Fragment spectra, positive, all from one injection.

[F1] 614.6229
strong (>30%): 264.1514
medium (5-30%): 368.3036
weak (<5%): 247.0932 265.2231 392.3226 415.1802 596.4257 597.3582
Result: Tentative composition C42H80NO+. Observed at 1515 s.

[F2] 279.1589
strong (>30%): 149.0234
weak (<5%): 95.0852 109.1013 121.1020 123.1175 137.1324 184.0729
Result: Tentatively Dibutyl phthalate, CCCCOC(=O)c1ccccc1C(=O)OCCCC or a related isomer (C16H22O4, [M+H]+). Class: Benzene and substituted derivatives. (p = 0.52). Observed at 1518 s.
Candidates for C16H22O4 [M+H]+, with the chance of each: Dibutyl phthalate, CCCCOC(=O)c1ccccc1C(=O)OCCCC 0.52; Diisobutyl phthalate, CC(C)COC(=O)c1ccccc1C(=O)OCC(C)C 0.07; MEHP, CCCCC(CC)COC(=O)c1ccccc1C(=O)O 0.05; none of these 0.36
Assigned peaks: 149.0234 C8H5O3+ (C8H18O lost)

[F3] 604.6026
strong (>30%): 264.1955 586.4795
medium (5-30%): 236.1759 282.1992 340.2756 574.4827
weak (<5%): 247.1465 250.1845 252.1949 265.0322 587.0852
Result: Composition C40H78NO2+; not identified further. This scan alone may not settle the call. Some main peaks are unassigned, so the spectrum may be mixed. Observed at 1462 s.

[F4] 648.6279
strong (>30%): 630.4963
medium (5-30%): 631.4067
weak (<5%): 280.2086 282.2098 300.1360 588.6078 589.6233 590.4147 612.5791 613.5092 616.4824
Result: Composition C42H82NO3+; not identified further. This scan alone may not settle the call. Some main peaks are unassigned, so the spectrum may be mixed. Observed at 1467 s.

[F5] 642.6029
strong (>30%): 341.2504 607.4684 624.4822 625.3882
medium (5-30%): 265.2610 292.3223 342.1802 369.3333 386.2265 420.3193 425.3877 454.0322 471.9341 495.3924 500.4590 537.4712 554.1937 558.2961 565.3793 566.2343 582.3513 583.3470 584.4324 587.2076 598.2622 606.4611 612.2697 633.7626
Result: Tentative composition C39H80NO5+. Observed at 1498 s.

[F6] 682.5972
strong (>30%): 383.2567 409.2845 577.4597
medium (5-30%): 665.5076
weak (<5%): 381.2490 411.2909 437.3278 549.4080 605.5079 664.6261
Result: Composition C41H80NO6+; not identified further. This scan alone may not settle the call. Some main peaks are unassigned, so the spectrum may be mixed. Observed at 1478 s.

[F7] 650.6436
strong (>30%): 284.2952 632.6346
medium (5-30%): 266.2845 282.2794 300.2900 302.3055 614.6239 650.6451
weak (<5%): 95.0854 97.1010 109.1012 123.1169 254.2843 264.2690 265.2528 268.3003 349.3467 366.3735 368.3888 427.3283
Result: Tentatively the lipid Cer 42:1;O2 (C42H83NO3, [M+H]+). (p = 0.67). Observed at 1478 s.
Assigned peaks: 650.6451 precursor; 632.6346 C42H82NO2+ (H2O lost); 614.6239 C42H80NO+ (2 H2O lost); 302.3055 C18H40NO2+; 300.2900 C18H38NO2+; 284.2952 C18H38NO+; 282.2794 C18H36NO+; 266.2845 C18H36N+

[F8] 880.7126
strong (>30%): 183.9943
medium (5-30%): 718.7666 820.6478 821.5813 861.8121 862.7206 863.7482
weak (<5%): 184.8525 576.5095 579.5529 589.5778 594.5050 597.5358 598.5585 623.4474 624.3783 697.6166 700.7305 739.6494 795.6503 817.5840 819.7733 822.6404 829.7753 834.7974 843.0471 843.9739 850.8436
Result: Tentatively the lipid PC O-44:4 (C52H98NO7P, [M+H]+). This scan alone may not settle the call. (p = 0.66). Observed at 1502 s.
Assigned peaks: 700.7305 C48H94NO+ (C4H5O6P lost); 597.5358 C37H74O3P+

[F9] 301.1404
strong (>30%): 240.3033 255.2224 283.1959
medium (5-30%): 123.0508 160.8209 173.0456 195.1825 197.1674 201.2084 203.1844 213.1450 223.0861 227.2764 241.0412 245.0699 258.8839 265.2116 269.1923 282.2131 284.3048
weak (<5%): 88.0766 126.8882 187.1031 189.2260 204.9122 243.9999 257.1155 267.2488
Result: Composition C16H22NaO4+; not identified further. Another ion of the same compound would help confirm this. Some main peaks are unassigned, so the spectrum may be mixed. Observed at 1516 s.

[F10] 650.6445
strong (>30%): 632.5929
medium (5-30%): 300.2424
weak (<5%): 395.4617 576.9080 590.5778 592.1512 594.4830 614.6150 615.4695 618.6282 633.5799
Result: Composition C42H84NO3+; not identified further. This scan alone may not settle the call. Some main peaks are unassigned, so the spectrum may be mixed. Observed at 1518 s.

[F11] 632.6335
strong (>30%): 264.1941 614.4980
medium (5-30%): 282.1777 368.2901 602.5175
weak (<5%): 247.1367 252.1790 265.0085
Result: Tentative composition C42H82NO2+. This scan alone may not settle the call. Some main peaks are unassigned, so the spectrum may be mixed. Observed at 1510 s.

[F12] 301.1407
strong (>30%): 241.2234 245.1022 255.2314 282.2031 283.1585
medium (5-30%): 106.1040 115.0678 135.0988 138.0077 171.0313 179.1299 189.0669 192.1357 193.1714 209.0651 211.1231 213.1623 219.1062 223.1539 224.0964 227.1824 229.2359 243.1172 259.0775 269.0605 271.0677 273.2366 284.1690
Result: Tentative composition C16H22NaO4+. This scan alone may not settle the call. Some main peaks are unassigned, so the spectrum may be mixed. Observed at 1537 s.

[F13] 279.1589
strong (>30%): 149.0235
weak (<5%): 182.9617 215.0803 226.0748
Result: Likely formula C16H22O4 ([M+H]+, ion C16H23O4+). Class: Benzene and substituted derivatives. (p = 0.77). Observed at 1496 s.
Candidates for C16H22O4 [M+H]+, with the chance of each: Dibutyl phthalate, CCCCOC(=O)c1ccccc1C(=O)OCCCC 0.27; Diisobutyl phthalate, CC(C)COC(=O)c1ccccc1C(=O)OCC(C)C 0.06; Octyl hydrogen phthalate, CCCCCCCCOC(=O)c1ccccc1C(=O)O 0.06; none of these 0.61
Assigned peaks: 149.0235 C8H5O3+ (C8H18O lost)

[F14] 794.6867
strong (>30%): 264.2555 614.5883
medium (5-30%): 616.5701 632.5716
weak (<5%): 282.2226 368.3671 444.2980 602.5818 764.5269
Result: Likely formula C48H93NO8 ([M+H-H2O]+, ion C48H92NO7+). Class: Sphingolipids. This scan alone may not settle the call. (p = 0.92). Observed at 1459 s.
Assigned peaks: 632.5716 C41H76O4+•; 614.5883 C41H76NO2+ (C7H16O5 lost)

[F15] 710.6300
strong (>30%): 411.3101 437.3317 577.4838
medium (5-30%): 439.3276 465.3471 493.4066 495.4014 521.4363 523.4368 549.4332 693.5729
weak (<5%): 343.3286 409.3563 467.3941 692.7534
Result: Composition C43H84NO6+; not identified further. This scan alone may not settle the call. Some main peaks are unassigned, so the spectrum may be mixed. Observed at 1513 s.

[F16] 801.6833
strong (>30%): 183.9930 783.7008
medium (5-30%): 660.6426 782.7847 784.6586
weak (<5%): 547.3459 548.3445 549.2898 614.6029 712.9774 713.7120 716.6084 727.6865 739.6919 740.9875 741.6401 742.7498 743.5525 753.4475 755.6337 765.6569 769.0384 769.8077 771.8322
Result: Probably SM 41:1;O2, C46H93N2O6P, as [M+H]+. This scan alone may not settle the call. (p = 0.79). Observed at 1504 s.
Assigned peaks: 784.6586 C46H91NO6P+ (NH3 lost); 660.6426 C40H87NO3P+ (C6H7NO3 lost); 183.9930 C7H5O4P+•

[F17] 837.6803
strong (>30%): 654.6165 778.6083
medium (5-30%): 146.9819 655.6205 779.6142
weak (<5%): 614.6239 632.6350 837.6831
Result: Probably SM 42:1;O2, C47H95N2O6P, as [M+Na]+. (p = 0.82). Observed at 1463 s.
Assigned peaks: 837.6831 precursor; 778.6083 C44H86NNaO6P+ (C3H9N lost); 146.9819 C2H5NaO4P+

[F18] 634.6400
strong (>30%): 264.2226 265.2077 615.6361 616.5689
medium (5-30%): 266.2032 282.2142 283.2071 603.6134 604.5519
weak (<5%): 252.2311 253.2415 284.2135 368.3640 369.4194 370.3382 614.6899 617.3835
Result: Composition C42H82NO2+; not identified further. The selected precursor is its M+2 isotope peak. Observed at 1511 s.

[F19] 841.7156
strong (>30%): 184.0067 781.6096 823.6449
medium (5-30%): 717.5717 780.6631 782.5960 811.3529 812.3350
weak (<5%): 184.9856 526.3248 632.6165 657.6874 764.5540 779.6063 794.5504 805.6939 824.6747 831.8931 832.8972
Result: Tentative composition C49H98N2O6P+. This scan alone may not settle the call. Observed at 1468 s.

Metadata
Instrument: LTQ Velos ETD
Method: LC-MS/MS lipidomics, positive mode
Run type: pooled QC
Data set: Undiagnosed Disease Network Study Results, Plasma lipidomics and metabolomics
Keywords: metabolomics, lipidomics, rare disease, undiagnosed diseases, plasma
